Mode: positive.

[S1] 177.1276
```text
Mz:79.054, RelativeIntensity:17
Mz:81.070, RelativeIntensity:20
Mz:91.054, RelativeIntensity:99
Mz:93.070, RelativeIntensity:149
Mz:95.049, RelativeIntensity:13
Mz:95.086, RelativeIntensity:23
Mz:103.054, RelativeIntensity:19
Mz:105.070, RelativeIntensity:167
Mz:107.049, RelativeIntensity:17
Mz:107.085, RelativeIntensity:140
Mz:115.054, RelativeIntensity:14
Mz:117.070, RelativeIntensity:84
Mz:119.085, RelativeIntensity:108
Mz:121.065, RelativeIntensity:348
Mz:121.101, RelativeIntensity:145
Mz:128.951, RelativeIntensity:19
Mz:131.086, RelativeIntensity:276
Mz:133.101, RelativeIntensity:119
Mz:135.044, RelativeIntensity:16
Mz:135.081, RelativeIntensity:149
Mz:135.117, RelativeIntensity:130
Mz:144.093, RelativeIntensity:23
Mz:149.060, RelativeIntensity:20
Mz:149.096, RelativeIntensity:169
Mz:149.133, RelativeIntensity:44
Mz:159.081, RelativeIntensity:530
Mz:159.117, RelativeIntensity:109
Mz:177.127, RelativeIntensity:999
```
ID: Ion formula C12H17O+; adduct and structure open. Estimated probability 1.00. It comes off at 8.2 min.
Peak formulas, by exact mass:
- 177.127 = C12H17O+ (precursor)
- 159.117 = C12H15+ (H2O lost)
- 149.133 = C11H17+ (CO lost)
- 149.096 = C10H13O+ (C2H4 lost)
- 135.117 = C10H15+ (C2H2O lost)
- 135.081 = C9H11O+ (C3H6 lost)
- 131.086 = C10H11+ (C2H6O lost)
- 121.101 = C9H13+ (C3H4O lost)
- 121.065 = C8H9O+ (C4H8 lost)
- 119.085 = C9H11+ (C3H6O lost)
- 117.070 = C9H9+ (C3H8O lost)
- 107.085 = C8H11+ (C4H6O lost)
- 105.070 = C8H9+ (C4H8O lost)
- 95.086 = C7H11+ (C5H6O lost)
- 93.070 = C7H9+ (C5H8O lost)
- 91.054 = C7H7+ (C5H10O lost)

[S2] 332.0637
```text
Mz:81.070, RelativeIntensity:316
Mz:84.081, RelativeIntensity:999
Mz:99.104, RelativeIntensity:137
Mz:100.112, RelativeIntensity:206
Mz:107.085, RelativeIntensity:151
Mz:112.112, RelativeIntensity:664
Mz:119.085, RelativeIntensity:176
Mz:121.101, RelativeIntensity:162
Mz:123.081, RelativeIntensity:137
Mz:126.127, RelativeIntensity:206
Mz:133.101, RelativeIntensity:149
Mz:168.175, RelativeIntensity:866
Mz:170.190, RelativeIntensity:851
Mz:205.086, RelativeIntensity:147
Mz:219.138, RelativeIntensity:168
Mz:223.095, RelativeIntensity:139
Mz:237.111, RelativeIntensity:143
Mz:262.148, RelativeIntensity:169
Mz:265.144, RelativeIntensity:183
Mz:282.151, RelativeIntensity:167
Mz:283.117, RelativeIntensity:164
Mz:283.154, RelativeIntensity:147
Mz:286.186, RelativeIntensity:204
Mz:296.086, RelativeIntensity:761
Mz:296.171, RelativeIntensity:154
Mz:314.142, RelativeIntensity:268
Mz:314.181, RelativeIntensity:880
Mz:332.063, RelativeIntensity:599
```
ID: Precursor loses HCl to 296.086. Small ions: 126.127 C8H16N+, 123.081 C8H11O+, 121.101 C9H13+, 119.085 C9H11+, 112.112 C7H14N+, 107.085 C8H11+, 100.112 C6H14N+, 84.081 C5H10N+, 81.070 C6H9+. Formula: undetermined. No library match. It comes off at 7.2 min.

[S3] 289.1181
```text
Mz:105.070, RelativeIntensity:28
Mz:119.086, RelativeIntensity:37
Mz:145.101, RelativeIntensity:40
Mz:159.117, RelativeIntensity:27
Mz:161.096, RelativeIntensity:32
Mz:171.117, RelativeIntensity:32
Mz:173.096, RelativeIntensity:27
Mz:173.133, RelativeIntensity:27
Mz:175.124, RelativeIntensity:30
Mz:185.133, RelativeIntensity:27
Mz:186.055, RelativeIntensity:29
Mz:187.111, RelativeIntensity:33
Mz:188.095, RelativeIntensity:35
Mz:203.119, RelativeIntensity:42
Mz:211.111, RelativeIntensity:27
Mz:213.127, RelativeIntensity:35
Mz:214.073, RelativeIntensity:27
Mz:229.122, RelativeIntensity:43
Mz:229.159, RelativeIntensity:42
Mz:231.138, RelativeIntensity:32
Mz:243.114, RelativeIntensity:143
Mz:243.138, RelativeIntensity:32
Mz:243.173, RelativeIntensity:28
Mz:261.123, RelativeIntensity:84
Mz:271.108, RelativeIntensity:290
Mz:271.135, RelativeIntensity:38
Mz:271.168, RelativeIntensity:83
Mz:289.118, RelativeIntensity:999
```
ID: Ion C15H17N2O4+, likely [M+H]+ of C15H16N2O4; structure open. Estimated probability 0.76. It comes off at 7.6 min.
Peak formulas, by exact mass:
- 289.118 = C15H17N2O4+ (precursor)
- 271.108 = C15H15N2O3+ (H2O lost)
- 261.123 = C14H17N2O3+ (CO lost)
- 203.119 = C12H15N2O+ (C3H2O3 lost)
- 188.095 = C11H12N2O+•
- 187.111 = C13H15O+
- 186.055 = C11H8NO2+
- 185.133 = C14H17+
- 175.124 = C11H15N2+
- 173.133 = C13H17+
- 173.096 = C12H13O+
- 171.117 = C13H15+
- 161.096 = C11H13O+
- 159.117 = C12H15+
- 119.086 = C9H11+
- 105.070 = C8H9+
Possible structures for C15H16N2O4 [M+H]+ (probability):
- Apaziquone, Cn1c(C=CCO)c(CO)c2c1C(=O)C=C(N1CC1)C2=O, p=0.34
- something else, p=0.66

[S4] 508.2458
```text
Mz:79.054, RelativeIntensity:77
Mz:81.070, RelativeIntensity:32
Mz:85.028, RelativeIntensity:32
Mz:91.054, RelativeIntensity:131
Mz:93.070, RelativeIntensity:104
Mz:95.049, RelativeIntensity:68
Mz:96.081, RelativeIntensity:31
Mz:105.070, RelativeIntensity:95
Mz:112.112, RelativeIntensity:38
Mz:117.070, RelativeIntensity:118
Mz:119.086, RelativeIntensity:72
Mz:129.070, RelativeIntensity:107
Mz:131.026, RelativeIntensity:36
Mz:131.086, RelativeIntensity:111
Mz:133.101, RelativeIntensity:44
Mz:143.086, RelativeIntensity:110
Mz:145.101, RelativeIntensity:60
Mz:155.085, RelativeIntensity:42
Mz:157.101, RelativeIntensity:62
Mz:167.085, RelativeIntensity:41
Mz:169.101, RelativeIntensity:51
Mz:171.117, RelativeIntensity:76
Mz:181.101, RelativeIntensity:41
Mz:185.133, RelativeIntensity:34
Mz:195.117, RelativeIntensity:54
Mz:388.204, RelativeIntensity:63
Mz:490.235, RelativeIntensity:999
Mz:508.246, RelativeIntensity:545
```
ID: Precursor loses H2O to 490.235. Ranked ion formulas (unconfirmed): C26H39NO7P+ 0.77; C31H35NNaO4+ 0.17. The first would be C26H38NO7P as [M+H]+. If C26H39NO7P+: peaks explained: 490.235 C26H37NO6P+, 388.204 C22H31NO3P+, 195.117 C15H15+, 181.101 C14H13+, 171.117 C13H15+, 169.101 C13H13+, 167.085 C13H11+, 157.101 C12H13+, 155.085 C12H11+, 143.086 C11H11+, 131.086 C10H11+, 129.070 C10H9+, 119.086 C9H11+, 117.070 C9H9+, 105.070 C8H9+, 95.049 C6H7O+, 93.070 C7H9+, 91.054 C7H7+, 79.054 C6H7+. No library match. It comes off at 7.2 min.

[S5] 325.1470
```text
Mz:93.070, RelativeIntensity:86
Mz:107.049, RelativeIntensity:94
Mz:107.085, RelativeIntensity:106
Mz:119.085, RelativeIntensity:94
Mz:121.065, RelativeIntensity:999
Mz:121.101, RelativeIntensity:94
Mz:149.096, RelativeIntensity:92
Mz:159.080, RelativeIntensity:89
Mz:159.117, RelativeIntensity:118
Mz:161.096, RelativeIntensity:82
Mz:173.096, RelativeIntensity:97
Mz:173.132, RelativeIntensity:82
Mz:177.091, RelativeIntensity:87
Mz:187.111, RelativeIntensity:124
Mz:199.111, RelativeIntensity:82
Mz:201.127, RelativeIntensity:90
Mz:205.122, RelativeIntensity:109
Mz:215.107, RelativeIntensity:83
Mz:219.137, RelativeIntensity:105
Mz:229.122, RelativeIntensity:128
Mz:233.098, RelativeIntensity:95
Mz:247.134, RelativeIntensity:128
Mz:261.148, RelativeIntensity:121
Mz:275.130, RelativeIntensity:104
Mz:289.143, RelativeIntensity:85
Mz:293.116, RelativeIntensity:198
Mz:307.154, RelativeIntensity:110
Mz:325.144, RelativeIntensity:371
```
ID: Ranked ion formulas (unconfirmed): C17H25O4S+ 0.56. The first would be C17H24O4S as [M+H]+. If C17H25O4S+: assigned ions: 289.143 C17H21O4+, 275.130 C13H23O4S+, 261.148 C16H21O3+, 229.122 C15H17O2+, 219.137 C14H19O2+, 215.107 C14H15O2+, 205.122 C13H17O2+, 201.127 C14H17O+, 199.111 C14H15O+, 187.111 C13H15O+, 177.091 C11H13O2+, 173.132 C13H17+, 173.096 C12H13O+, 161.096 C11H13O+, 159.117 C12H15+, 159.080 C11H11O+, 149.096 C10H13O+, 121.101 C9H13+, 121.065 C8H9O+, 119.085 C9H11+, 107.085 C8H11+, 107.049 C7H7O+, 93.070 C7H9+. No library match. It comes off at 7.3 min.

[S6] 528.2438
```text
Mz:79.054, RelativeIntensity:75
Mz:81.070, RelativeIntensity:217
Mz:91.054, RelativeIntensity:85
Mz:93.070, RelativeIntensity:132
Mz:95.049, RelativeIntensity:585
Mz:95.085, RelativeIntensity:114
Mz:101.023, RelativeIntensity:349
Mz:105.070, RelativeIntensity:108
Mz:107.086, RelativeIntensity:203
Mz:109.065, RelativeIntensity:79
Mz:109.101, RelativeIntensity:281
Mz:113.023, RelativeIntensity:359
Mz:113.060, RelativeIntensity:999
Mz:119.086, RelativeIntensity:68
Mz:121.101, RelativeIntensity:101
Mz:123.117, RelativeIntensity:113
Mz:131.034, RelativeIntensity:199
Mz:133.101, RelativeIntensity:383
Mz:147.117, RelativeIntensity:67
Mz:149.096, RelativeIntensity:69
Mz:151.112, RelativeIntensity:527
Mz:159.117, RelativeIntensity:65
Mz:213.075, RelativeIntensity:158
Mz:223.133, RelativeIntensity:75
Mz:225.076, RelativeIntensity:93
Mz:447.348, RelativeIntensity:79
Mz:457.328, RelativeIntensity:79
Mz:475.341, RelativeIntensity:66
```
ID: Ion formula probably C25H38NO11+. Estimated probability 0.59. It comes off at 9.9 min.
Peak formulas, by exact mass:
- 225.076 = C11H13O5+
- 223.133 = C13H19O3+
- 213.075 = C10H13O5+
- 159.117 = C12H15+
- 151.112 = C10H15O+
- 149.096 = C10H13O+
- 147.117 = C11H15+
- 131.034 = C5H7O4+
- 123.117 = C9H15+
- 121.101 = C9H13+
- 119.086 = C9H11+
- 113.060 = C6H9O2+
- 113.023 = C5H5O3+
- 109.101 = C8H13+
- 109.065 = C7H9O+
- 107.086 = C8H11+
- 105.070 = C8H9+
- 101.023 = C4H5O3+
- 95.085 = C7H11+
- 95.049 = C6H7O+
- 93.070 = C7H9+
- 91.054 = C7H7+
- 81.070 = C6H9+
- 79.054 = C6H7+

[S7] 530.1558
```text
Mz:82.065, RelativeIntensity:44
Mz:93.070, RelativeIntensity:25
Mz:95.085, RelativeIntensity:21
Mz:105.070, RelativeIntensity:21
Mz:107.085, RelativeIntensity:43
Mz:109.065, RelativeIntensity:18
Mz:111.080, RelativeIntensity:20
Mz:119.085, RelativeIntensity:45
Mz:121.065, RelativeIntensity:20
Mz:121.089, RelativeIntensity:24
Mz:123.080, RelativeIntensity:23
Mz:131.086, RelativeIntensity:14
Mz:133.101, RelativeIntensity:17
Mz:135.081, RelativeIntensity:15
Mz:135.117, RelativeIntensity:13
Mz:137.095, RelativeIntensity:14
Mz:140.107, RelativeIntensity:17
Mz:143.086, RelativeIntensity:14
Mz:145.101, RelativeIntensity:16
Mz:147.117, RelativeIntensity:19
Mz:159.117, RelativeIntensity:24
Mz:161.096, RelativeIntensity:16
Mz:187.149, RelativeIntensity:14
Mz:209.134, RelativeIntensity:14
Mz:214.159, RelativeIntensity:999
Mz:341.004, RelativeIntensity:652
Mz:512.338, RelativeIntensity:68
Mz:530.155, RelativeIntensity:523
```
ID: Ranked ion formulas (unconfirmed): C28H24N3O8+ 0.25. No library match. It comes off at 8.8 min.

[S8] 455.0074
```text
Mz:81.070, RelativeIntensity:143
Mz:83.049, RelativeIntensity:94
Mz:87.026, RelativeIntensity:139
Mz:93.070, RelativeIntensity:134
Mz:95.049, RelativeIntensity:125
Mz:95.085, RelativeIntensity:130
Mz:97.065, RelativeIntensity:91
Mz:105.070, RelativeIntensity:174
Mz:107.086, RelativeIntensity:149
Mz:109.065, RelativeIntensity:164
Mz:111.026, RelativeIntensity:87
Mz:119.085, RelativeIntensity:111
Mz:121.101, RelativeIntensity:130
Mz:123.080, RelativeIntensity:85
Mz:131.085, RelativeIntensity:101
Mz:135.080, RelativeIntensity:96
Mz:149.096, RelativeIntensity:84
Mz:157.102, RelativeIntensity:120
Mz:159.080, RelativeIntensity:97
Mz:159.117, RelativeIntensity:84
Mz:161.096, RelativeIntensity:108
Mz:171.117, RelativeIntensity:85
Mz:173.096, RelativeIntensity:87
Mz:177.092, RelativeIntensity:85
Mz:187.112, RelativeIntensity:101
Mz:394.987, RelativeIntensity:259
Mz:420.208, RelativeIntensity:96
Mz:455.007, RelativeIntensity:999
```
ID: Precursor loses C2H4O2 to 394.987. Small ions: 171.117 C13H15+, 159.117 C12H15+, 149.096 C10H13O+, 135.080 C9H11O+, 131.085 C10H11+, 123.080 C8H11O+, 121.101 C9H13+, 119.085 C9H11+, 109.065 C7H9O+, 107.086 C8H11+, 105.070 C8H9+, 97.065 C6H9O+, 95.085 C7H11+, 95.049 C6H7O+, 93.070 C7H9+, 83.049 C5H7O+, 81.070 C6H9+. Formula: undetermined. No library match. It comes off at 7.0 min.

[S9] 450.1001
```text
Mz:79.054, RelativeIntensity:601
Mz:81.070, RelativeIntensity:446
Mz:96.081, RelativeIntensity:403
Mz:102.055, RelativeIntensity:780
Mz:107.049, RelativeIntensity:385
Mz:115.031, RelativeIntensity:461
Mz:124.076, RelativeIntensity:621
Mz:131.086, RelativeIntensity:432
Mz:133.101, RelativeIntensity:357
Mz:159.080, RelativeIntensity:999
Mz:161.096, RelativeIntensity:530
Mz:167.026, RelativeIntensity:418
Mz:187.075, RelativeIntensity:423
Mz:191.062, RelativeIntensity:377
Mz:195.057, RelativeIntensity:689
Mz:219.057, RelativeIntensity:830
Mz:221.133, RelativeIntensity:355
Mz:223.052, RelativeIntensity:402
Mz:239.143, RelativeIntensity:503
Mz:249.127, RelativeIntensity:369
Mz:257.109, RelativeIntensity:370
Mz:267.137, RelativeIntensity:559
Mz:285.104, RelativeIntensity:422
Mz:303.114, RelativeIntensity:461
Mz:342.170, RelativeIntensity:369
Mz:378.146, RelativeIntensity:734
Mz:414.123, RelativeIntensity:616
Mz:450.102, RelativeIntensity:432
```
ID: Precursor loses HCl to 414.123. Small ions: 131.086 C10H11+, 124.076 C7H10NO+, 107.049 C7H7O+, 102.055 C4H8NO2+, 96.081 C6H10N+, 81.070 C6H9+, 79.054 C6H7+. Formula: undetermined. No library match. It comes off at 10.3 min.

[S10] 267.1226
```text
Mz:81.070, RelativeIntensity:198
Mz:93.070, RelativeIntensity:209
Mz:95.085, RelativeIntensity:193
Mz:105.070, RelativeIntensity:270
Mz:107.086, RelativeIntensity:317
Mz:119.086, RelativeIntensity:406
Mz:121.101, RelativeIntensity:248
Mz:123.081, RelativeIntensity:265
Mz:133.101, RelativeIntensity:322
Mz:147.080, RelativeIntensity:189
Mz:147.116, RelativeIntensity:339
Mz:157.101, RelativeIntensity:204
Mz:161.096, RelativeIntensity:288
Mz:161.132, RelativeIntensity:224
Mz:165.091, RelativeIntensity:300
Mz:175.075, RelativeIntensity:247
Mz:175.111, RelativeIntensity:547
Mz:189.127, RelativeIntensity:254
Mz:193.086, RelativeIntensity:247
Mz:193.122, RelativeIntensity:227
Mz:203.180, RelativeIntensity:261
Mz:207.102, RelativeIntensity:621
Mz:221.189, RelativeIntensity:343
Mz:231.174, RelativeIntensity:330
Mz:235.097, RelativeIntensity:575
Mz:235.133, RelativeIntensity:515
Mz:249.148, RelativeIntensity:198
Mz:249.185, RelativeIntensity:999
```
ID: Ion formula probably C14H19O5+. Estimated probability 0.81. It comes off at 9.7 min.
Peak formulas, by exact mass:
- 235.097 = C13H15O4+ (CH4O lost)
- 207.102 = C12H15O3+ (C2H4O2 lost)
- 193.122 = C12H17O2+ (C2H2O3 lost)
- 193.086 = C11H13O3+ (C3H6O2 lost)
- 189.127 = C13H17O+ (CH2O4 lost)
- 175.111 = C12H15O+ (C2H4O4 lost)
- 175.075 = C11H11O2+ (C3H8O3 lost)
- 165.091 = C10H13O2+
- 161.132 = C12H17+
- 161.096 = C11H13O+
- 157.101 = C12H13+
- 147.116 = C11H15+
- 147.080 = C10H11O+
- 123.081 = C8H11O+
- 121.101 = C9H13+
- 119.086 = C9H11+
- 107.086 = C8H11+
- 105.070 = C8H9+
- 95.085 = C7H11+
- 93.070 = C7H9+
- 81.070 = C6H9+

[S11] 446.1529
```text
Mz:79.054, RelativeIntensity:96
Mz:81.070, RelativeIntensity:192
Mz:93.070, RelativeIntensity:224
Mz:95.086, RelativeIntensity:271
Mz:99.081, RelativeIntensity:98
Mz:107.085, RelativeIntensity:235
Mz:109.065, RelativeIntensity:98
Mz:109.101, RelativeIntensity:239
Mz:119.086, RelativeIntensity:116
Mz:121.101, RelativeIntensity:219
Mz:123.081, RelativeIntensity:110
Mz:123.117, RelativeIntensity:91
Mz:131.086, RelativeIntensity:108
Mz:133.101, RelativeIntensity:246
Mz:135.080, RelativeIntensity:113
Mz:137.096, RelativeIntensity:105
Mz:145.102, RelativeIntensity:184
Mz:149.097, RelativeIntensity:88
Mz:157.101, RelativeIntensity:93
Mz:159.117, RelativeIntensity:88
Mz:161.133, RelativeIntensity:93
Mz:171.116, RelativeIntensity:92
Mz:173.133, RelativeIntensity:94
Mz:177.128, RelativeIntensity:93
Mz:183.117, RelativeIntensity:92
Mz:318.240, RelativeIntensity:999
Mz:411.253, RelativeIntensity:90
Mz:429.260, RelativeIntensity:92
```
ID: Small ions: 173.133 C13H17+, 161.133 C12H17+, 159.117 C12H15+, 157.101 C12H13+, 149.097 C10H13O+, 137.096 C9H13O+, 135.080 C9H11O+, 131.086 C10H11+, 123.117 C9H15+, 123.081 C8H11O+, 121.101 C9H13+, 119.086 C9H11+, 109.101 C8H13+, 109.065 C7H9O+, 107.085 C8H11+, 95.086 C7H11+, 93.070 C7H9+, 81.070 C6H9+, 79.054 C6H7+. Formula: undetermined. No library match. It comes off at 10.3 min.

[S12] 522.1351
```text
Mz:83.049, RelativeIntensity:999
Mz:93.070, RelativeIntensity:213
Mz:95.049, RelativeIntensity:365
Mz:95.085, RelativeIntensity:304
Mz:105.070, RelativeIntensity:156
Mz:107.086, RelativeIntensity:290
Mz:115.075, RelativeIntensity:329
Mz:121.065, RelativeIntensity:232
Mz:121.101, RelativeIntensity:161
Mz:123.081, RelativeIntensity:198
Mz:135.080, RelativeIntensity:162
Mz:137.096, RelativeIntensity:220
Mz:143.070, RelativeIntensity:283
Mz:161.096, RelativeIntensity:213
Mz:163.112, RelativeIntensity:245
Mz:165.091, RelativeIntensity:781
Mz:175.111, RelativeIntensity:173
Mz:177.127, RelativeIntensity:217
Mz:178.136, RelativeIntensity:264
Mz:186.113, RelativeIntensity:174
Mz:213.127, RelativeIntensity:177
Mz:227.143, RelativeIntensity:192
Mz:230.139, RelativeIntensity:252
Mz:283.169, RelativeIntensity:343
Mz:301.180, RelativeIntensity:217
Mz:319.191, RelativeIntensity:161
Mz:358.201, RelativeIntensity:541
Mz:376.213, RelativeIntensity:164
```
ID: Small ions: 165.091 C10H13O2+, 163.112 C11H15O+, 143.070 C7H11O3+, 137.096 C9H13O+, 135.080 C9H11O+, 123.081 C8H11O+, 121.101 C9H13+, 121.065 C8H9O+, 115.075 C6H11O2+, 107.086 C8H11+, 105.070 C8H9+, 95.085 C7H11+, 95.049 C6H7O+, 93.070 C7H9+, 83.049 C5H7O+. Formula: undetermined. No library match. It comes off at 9.2 min.

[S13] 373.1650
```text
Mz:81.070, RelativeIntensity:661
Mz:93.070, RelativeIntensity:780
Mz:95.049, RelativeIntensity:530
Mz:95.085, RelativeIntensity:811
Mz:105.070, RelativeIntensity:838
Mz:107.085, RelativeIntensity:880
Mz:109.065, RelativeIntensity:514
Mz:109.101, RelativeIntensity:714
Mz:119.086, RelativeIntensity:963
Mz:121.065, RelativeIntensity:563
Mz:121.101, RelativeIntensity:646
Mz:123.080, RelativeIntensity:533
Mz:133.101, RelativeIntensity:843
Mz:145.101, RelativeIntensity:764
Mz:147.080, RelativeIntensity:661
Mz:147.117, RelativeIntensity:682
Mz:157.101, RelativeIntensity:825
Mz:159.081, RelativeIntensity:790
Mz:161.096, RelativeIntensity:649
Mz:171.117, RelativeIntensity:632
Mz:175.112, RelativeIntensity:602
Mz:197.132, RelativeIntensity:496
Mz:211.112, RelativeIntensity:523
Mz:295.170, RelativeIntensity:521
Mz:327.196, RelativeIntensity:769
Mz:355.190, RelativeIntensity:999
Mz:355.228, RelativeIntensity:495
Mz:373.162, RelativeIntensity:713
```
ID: Ion formula probably C21H25O6+. May be an in-source fragment. Estimated probability 0.79. It comes off at 9.4 min.
Peak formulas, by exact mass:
- 373.162 = C21H25O6+ (precursor)
- 211.112 = C15H15O+
- 197.132 = C15H17+
- 175.112 = C12H15O+
- 171.117 = C13H15+
- 161.096 = C11H13O+
- 159.081 = C11H11O+
- 157.101 = C12H13+
- 147.117 = C11H15+
- 147.080 = C10H11O+
- 123.080 = C8H11O+
- 121.101 = C9H13+
- 121.065 = C8H9O+
- 119.086 = C9H11+
- 109.101 = C8H13+
- 109.065 = C7H9O+
- 107.085 = C8H11+
- 105.070 = C8H9+
- 95.085 = C7H11+
- 95.049 = C6H7O+
- 93.070 = C7H9+
- 81.070 = C6H9+

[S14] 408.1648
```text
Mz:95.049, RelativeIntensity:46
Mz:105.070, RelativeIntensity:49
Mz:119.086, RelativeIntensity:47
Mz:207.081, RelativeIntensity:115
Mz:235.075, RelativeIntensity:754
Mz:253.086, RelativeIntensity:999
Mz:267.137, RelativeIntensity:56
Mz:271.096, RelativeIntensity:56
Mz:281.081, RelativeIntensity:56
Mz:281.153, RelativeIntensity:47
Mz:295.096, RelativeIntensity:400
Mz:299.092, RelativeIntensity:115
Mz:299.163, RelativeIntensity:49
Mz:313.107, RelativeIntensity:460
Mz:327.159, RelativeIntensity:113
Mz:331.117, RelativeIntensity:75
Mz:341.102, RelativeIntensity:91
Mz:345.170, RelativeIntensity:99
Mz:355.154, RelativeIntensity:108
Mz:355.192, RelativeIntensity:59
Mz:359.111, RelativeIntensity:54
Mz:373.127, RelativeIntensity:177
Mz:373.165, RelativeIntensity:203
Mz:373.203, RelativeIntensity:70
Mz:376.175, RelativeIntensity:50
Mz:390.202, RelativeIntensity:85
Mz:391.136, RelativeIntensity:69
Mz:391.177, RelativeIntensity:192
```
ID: Ion C20H26NO8+, likely [M+NH4]+ of C20H22O8; structure open. Much of the strong signal is not assigned to this ion. It comes off at 6.4 min.

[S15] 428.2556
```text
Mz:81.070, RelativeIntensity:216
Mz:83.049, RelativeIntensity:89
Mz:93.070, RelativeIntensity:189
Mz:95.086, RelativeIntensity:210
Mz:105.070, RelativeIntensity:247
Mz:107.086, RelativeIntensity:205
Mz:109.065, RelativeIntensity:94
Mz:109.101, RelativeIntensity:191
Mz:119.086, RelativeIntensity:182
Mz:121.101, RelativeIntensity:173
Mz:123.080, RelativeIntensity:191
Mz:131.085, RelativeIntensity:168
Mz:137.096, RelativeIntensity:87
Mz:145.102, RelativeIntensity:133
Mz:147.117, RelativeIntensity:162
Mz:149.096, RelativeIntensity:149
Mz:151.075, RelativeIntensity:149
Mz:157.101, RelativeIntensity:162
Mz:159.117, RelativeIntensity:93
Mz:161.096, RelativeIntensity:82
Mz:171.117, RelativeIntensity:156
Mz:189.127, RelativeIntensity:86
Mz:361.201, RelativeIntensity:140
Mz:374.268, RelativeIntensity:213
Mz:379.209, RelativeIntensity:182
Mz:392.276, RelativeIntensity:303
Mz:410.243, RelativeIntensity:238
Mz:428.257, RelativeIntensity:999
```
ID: Small ions: 171.117 C13H15+, 159.117 C12H15+, 157.101 C12H13+, 151.075 C9H11O2+, 149.096 C10H13O+, 147.117 C11H15+, 137.096 C9H13O+, 131.085 C10H11+, 123.080 C8H11O+, 121.101 C9H13+, 119.086 C9H11+, 109.101 C8H13+, 109.065 C7H9O+, 107.086 C8H11+, 105.070 C8H9+, 95.086 C7H11+, 93.070 C7H9+, 83.049 C5H7O+, 81.070 C6H9+. Formula: undetermined. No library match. It comes off at 9.7 min.

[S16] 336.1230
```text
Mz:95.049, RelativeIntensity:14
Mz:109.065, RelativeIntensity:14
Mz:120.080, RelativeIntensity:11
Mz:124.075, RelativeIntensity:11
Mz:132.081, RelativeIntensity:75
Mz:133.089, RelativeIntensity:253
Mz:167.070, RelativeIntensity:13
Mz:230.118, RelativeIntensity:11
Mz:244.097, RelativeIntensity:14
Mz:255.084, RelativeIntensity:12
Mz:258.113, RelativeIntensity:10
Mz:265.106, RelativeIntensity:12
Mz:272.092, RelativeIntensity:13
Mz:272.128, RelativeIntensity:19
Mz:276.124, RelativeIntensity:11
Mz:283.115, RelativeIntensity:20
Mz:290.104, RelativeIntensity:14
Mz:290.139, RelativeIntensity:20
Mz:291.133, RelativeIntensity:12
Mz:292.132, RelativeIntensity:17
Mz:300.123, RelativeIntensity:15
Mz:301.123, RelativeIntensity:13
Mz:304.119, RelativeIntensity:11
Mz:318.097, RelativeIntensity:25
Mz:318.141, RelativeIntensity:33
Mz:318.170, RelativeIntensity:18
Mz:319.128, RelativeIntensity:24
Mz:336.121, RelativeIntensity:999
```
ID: Ion formula probably C20H18NO4+. Estimated probability 0.59. It comes off at 3.5 min.
Peak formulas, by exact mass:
- 336.121 = C20H18NO4+ (precursor)
- 272.092 = C15H14NO4+ (C5H4 lost)
- 244.097 = C14H14NO3+ (C6H4O lost)
- 167.070 = C9H11O3+
- 132.081 = C9H10N+
- 124.075 = C7H10NO+
- 120.080 = C8H10N+
- 109.065 = C7H9O+
- 95.049 = C6H7O+

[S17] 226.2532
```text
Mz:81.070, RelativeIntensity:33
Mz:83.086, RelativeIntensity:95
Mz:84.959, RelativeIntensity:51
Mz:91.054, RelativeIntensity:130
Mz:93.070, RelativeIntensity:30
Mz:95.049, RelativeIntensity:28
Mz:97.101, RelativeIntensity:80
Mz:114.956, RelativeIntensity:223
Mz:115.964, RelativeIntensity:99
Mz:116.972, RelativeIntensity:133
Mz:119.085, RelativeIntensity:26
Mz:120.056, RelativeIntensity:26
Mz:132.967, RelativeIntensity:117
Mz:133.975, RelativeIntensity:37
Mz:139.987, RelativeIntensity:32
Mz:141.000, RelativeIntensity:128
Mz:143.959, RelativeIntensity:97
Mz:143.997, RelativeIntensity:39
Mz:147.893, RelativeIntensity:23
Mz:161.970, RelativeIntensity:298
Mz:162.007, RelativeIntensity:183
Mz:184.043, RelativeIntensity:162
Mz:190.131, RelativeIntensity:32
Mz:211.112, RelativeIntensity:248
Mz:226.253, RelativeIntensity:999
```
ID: Ion formula C15H32N+; adduct and structure open. This ion alone may not settle the call. Much of the strong signal is not assigned to this ion. It comes off at 9.6 min.

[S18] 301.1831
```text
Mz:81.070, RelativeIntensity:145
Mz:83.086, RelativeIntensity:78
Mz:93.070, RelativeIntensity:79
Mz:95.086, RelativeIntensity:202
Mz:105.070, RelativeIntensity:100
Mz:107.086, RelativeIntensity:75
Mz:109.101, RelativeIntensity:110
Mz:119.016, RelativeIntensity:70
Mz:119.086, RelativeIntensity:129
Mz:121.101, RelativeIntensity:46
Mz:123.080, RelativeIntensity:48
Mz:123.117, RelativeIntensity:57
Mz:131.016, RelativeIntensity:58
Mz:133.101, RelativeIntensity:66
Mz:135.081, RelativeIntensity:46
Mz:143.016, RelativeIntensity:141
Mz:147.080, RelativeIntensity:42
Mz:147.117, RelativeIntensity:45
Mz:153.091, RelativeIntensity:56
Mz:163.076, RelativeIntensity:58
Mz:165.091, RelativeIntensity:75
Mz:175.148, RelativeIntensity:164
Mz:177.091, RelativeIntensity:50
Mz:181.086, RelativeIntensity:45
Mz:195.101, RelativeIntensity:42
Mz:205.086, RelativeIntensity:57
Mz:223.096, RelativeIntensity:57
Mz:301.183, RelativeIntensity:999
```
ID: Ranked ion formulas (unconfirmed): C16H29O3S+ 0.68. If C16H29O3S+: fragments: 195.101 C11H15O3+, 181.086 C10H13O3+, 175.148 C13H19+, 165.091 C10H13O2+, 163.076 C10H11O2+, 153.091 C9H13O2+, 147.117 C11H15+, 147.080 C10H11O+, 143.016 C6H7O2S+, 135.081 C9H11O+, 131.016 C5H7O2S+, 123.117 C9H15+, 123.080 C8H11O+, 121.101 C9H13+, 119.086 C9H11+, 119.016 C4H7O2S+, 109.101 C8H13+, 107.086 C8H11+, 105.070 C8H9+, 95.086 C7H11+, 93.070 C7H9+, 83.086 C6H11+, 81.070 C6H9+. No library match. It comes off at 5.1 min.

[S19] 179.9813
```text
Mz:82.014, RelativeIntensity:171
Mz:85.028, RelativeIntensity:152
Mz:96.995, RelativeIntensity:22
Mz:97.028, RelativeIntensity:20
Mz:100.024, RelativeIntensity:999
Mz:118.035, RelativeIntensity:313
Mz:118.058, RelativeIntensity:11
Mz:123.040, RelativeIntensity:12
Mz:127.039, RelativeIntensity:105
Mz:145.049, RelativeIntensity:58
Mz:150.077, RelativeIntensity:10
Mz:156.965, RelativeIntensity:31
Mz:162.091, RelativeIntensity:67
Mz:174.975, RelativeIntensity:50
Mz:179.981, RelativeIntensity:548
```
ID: Precursor loses SO3 to 100.024. Formula: undetermined. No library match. It comes off at 0.7 min.

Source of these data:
Source given for the study: environmental samples
Mass spectrometer: Q Exactive
Study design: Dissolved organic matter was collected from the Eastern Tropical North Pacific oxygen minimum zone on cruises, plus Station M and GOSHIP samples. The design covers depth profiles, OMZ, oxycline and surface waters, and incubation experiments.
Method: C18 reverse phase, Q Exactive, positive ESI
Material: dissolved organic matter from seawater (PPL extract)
Extract: solid phase extraction (PPL), methanol
Dataset: Lab ETNP 2017 and 2018
Accession: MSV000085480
